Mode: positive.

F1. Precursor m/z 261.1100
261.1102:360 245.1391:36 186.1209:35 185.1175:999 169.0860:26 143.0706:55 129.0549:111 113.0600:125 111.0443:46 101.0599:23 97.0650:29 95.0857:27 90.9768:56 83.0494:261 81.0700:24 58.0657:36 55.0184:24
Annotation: C13H18NaO4+; most likely C13H18O4 as [M+Na]+. No structure assigned. This ion alone may not settle the call. Eluted at 4.1 min.
Assigned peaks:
- 83.0494: C5H7O+
- 111.0443: C6H7O2+
- 113.0600: C6H9O2+
- 129.0549: C6H9O3+
- 143.0706: C7H11O3+
- 185.1175: C10H17O3+ (loss of C3HNaO)
- 261.1102: C13H18NaO4+ precursor

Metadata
Instrument: Q Exactive
Run type: blank
Method: C18 positive mode DDA Q Exactive
Dataset: Maternal Infant Mouse Antibiotics
